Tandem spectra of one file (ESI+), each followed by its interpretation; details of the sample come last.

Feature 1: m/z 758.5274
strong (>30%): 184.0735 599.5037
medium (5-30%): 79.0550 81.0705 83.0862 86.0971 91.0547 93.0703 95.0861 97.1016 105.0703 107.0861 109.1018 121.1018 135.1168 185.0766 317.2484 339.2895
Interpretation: By mass alone: 135.1168 C10H15+, 109.1018 C8H13+, 107.0861 C8H11+, 105.0703 C8H9+, 97.1016 C7H13+, 95.0861 C7H11+, 93.0703 C7H9+, 91.0547 C7H7+, 86.0971 C5H12N+, 83.0862 C6H11+, 81.0705 C6H9+, 79.0550 C6H7+. RT = 483 s

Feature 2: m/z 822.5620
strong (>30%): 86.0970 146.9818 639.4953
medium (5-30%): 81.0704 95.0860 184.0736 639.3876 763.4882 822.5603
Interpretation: Best ion formula, uncertain: C44H82NNaO9P+. RT = 482 s

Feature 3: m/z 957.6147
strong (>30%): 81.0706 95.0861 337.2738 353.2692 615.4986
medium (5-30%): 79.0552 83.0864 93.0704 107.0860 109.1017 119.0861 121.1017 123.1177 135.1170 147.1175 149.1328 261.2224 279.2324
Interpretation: By mass alone: 149.1328 C11H17+, 147.1175 C11H15+, 135.1170 C10H15+, 123.1177 C9H15+, 119.0861 C9H11+, 109.1017 C8H13+, 107.0860 C8H11+, 95.0861 C7H11+, 93.0704 C7H9+, 81.0706 C6H9+. RT = 483 s

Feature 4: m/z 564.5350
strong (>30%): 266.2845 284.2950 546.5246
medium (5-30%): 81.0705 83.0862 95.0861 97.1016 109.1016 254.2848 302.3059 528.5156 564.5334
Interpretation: A weak lead: Cer 36:2;O2, C36H69NO3, [M+H]+. RT = 562 s.
Peak formulas, by exact mass: 564.5334 C36H70NO3+ precursor; 546.5246 C36H68NO2+ (loss of H2O); 528.5156 C36H66NO+ (loss of 2 H2O); 302.3059 C18H40NO2+; 284.2950 C18H38NO+; 266.2845 C18H36N+; 254.2848 C17H36N+; 109.1016 C8H13+; 97.1016 C7H13+; 95.0861 C7H11+; 83.0862 C6H11+; 81.0705 C6H9+

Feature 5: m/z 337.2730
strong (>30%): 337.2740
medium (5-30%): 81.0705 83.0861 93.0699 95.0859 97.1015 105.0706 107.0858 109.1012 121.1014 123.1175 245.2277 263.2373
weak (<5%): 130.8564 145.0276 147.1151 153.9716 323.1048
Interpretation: A weak lead: MG 18:2, C21H38O4, [M+H-H2O]+. RT = 545 s.
Peak formulas, by exact mass: 337.2740 C21H37O3+ precursor; 263.2373 C18H31O+ (loss of C3H6O2); 245.2277 C18H29+ (loss of C3H8O3); 123.1175 C9H15+; 109.1012 C8H13+; 107.0858 C8H11+; 105.0706 C8H9+; 97.1015 C7H13+; 95.0859 C7H11+; 93.0699 C7H9+; 83.0861 C6H11+; 81.0705 C6H9+

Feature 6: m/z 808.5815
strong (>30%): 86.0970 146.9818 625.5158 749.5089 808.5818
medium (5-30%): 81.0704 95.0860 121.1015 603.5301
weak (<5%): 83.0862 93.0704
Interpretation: Likely formula C44H84NO8P ([M+Na]+, ion C44H84NNaO8P+). Class: Glycerophospholipids. RT = 582 s.
Peak formulas, by exact mass: 808.5818 C44H84NNaO8P+ precursor; 146.9818 C2H5NaO4P+; 95.0860 C7H11+; 93.0704 C7H9+; 86.0970 C5H12N+; 83.0862 C6H11+; 81.0704 C6H9+

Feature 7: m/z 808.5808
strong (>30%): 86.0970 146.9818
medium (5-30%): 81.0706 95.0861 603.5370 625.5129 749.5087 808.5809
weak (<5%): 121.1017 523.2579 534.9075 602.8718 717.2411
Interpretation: Likely formula C44H84NO8P ([M+Na]+, ion C44H84NNaO8P+). Class: Glycerophospholipids. RT = 603 s.
Peak formulas, by exact mass: 808.5809 C44H84NNaO8P+ precursor; 603.5370 C39H71O4+; 146.9818 C2H5NaO4P+; 95.0861 C7H11+; 86.0970 C5H12N+; 81.0706 C6H9+

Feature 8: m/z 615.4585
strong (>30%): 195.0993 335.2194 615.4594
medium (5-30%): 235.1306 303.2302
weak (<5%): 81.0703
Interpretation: Best ion formula, uncertain: C36H64NaO6+. RT = 510 s.
Peak formulas, by exact mass: 615.4594 C36H64NaO6+ precursor; 335.2194 C18H32NaO4+; 303.2302 C18H32NaO2+; 235.1306 C12H20NaO3+; 195.0993 C9H16NaO3+; 81.0703 C6H9+

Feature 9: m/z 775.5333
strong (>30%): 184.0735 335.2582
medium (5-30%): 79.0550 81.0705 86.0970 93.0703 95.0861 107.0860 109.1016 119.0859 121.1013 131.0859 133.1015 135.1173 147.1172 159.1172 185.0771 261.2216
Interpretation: By mass alone: 159.1172 C12H15+, 147.1172 C11H15+, 135.1173 C10H15+, 133.1015 C10H13+, 131.0859 C10H11+, 119.0859 C9H11+, 109.1016 C8H13+, 107.0860 C8H11+, 95.0861 C7H11+, 93.0703 C7H9+, 86.0970 C5H12N+, 81.0705 C6H9+, 79.0550 C6H7+. RT = 489 s

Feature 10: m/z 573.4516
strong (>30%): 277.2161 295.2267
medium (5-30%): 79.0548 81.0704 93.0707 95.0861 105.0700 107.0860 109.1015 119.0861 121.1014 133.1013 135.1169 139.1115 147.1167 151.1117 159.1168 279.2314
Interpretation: Best ion formula, uncertain: C36H61O5+. RT = 493 s.
Peak formulas, by exact mass: 295.2267 C18H31O3+; 159.1168 C12H15+; 151.1117 C10H15O+; 147.1167 C11H15+; 139.1115 C9H15O+; 135.1169 C10H15+; 133.1013 C10H13+; 119.0861 C9H11+; 109.1015 C8H13+; 107.0860 C8H11+; 105.0700 C8H9+; 95.0861 C7H11+; 93.0707 C7H9+; 81.0704 C6H9+; 79.0548 C6H7+

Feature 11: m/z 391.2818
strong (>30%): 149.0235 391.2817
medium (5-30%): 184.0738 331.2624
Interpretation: Ion formula C22H40NaO4+; adduct and structure open. RT = 491 s

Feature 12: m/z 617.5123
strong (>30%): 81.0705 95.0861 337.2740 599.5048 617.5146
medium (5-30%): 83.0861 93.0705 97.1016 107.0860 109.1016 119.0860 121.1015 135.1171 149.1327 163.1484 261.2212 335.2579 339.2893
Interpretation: Best ion formula, uncertain: C39H69O5+. RT = 519 s.
Peak formulas, by exact mass: 617.5146 C39H69O5+ precursor; 599.5048 C39H67O4+ (loss of H2O); 339.2893 C21H39O3+; 337.2740 C21H37O3+; 261.2212 C18H29O+; 163.1484 C12H19+; 149.1327 C11H17+; 135.1171 C10H15+; 119.0860 C9H11+; 109.1016 C8H13+; 107.0860 C8H11+; 97.1016 C7H13+; 95.0861 C7H11+; 93.0705 C7H9+; 83.0861 C6H11+; 81.0705 C6H9+

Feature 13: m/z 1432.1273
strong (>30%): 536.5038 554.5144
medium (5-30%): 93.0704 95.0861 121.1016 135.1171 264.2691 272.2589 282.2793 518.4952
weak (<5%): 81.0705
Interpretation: Ion formula C80H155N2O18+; adduct and structure open. Another ion of the same compound would help confirm this. Some main peaks are unassigned, so the spectrum may be mixed. RT = 511 s

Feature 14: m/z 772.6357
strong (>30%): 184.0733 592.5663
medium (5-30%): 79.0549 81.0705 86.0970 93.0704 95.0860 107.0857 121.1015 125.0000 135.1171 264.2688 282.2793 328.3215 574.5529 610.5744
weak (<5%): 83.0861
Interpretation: By mass alone: 135.1171 C10H15+, 107.0857 C8H11+, 95.0860 C7H11+, 93.0704 C7H9+, 86.0970 C5H12N+, 81.0705 C6H9+, 79.0549 C6H7+. RT = 565 s

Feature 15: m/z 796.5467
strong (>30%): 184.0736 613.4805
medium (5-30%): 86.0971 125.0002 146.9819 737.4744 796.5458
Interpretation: Best ion formula, uncertain: C42H80NNaO9P+. This spectrum alone may not be enough to confirm it. RT = 481 s.
Peak formulas, by exact mass: 796.5458 C42H80NNaO9P+ precursor; 737.4744 C39H71NaO9P+ (loss of C3H9N); 146.9819 C2H5NaO4P+; 86.0971 C5H12N+

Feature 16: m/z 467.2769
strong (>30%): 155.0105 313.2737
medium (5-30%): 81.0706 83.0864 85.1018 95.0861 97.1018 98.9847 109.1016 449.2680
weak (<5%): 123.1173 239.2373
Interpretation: Best ion formula, uncertain: C22H44O8P+. RT = 498 s.
Peak formulas, by exact mass: 449.2680 C22H42O7P+ (loss of H2O); 313.2737 C19H37O3+; 239.2373 C16H31O+; 155.0105 C3H8O5P+; 123.1173 C9H15+; 109.1016 C8H13+; 98.9847 H4O4P+; 97.1018 C7H13+; 95.0861 C7H11+; 85.1018 C6H13+; 83.0864 C6H11+; 81.0706 C6H9+

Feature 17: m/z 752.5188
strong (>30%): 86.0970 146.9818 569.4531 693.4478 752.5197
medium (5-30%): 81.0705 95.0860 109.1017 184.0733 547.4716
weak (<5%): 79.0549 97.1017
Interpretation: Ion formula C40H76NNaO8P+; adduct and structure open. RT = 511 s.
Peak formulas, by exact mass: 752.5197 C40H76NNaO8P+ precursor; 693.4478 C37H67NaO8P+ (loss of C3H9N); 547.4716 C33H64NaO4+; 146.9818 C2H5NaO4P+; 109.1017 C8H13+; 97.1017 C7H13+; 95.0860 C7H11+; 86.0970 C5H12N+; 81.0705 C6H9+; 79.0549 C6H7+

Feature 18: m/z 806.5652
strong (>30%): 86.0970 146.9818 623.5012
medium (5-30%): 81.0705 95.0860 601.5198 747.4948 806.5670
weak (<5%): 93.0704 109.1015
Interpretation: Likely formula C44H82NO8P ([M+Na]+, ion C44H82NNaO8P+). RT = 541 s.
Peak formulas, by exact mass: 806.5670 C44H82NNaO8P+ precursor; 747.4948 C41H73NaO8P+ (loss of C3H9N); 146.9818 C2H5NaO4P+; 109.1015 C8H13+; 95.0860 C7H11+; 93.0704 C7H9+; 86.0970 C5H12N+; 81.0705 C6H9+

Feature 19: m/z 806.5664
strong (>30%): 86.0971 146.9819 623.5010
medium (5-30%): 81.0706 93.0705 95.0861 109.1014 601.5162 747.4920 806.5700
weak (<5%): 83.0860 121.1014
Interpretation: Likely formula C44H82NO8P ([M+Na]+, ion C44H82NNaO8P+). Class: Glycerophospholipids. RT = 659 s.
Peak formulas, by exact mass: 806.5700 C44H82NNaO8P+ precursor; 146.9819 C2H5NaO4P+; 109.1014 C8H13+; 95.0861 C7H11+; 93.0705 C7H9+; 86.0971 C5H12N+; 83.0860 C6H11+; 81.0706 C6H9+

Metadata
Organism: Mus musculus
MS platform: Q Exactive
Extract: methanol-water (4:1)
Method: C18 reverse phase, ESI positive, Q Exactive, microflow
Material: feces
Project: 09182020 Mouse diet study microflow
Repository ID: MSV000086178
